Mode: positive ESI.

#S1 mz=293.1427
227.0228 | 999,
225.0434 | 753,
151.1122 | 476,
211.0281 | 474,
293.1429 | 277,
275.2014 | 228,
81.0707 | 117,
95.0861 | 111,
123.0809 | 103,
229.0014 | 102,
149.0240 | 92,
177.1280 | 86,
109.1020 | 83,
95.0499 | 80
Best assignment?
Fragments with one fitting formula: 151.1122 C10H15O+, 123.0809 C8H11O+, 109.1020 C8H13+, 95.0861 C7H11+, 95.0499 C6H7O+, 81.0707 C6H9+. Formula: undetermined. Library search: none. It comes off at 1196 s.

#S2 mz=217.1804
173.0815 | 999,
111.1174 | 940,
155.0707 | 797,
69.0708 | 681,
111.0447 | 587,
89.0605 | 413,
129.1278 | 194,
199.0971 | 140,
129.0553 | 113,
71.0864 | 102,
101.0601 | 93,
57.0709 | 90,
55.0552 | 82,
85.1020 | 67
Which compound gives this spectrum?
C12H25O3+; most likely C12H24O3 as [M+H]+. No structure assigned. It comes off at 1195 s.

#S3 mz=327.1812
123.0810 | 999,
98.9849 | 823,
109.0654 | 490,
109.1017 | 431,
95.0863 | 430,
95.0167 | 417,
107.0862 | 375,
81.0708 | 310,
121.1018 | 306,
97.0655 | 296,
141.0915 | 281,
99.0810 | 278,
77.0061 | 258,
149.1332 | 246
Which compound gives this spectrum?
Fragments with one fitting formula: 149.1332 C11H17+, 141.0915 C8H13O2+, 123.0810 C8H11O+, 121.1018 C9H13+, 109.1017 C8H13+, 109.0654 C7H9O+, 107.0862 C8H11+, 99.0810 C6H11O+, 97.0655 C6H9O+, 95.0863 C7H11+, 81.0708 C6H9+. Formula: undetermined. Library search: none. It comes off at 1198 s.

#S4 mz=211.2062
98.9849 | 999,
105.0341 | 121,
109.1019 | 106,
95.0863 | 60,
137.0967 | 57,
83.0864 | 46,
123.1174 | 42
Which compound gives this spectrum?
C14H27O+; most likely C14H26O as [M+H]+. No structure assigned. Much of the strong signal is not assigned to this ion. It comes off at 1197 s.

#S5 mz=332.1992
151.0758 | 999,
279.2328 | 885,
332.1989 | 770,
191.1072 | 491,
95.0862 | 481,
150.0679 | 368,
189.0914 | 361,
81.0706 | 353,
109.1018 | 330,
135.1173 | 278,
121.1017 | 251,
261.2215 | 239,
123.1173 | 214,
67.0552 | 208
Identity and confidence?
Fragments with one fitting formula: 135.1173 C10H15+, 123.1173 C9H15+, 121.1017 C9H13+, 109.1018 C8H13+, 95.0862 C7H11+, 81.0706 C6H9+, 67.0552 C5H7+. Formula: undetermined. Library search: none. It comes off at 1197 s.

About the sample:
Source: Mus musculus
MS platform: Q-Exactive
Study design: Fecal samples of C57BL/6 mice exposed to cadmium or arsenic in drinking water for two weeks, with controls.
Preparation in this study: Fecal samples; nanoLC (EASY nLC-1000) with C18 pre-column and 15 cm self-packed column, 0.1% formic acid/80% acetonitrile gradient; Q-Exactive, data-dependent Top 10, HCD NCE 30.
Time: 2 weeks exposure
Medium: drinking water
Method: nanoLC Q-Exactive positive DDA
Strain: C57BL/6
Material: feces
Dataset: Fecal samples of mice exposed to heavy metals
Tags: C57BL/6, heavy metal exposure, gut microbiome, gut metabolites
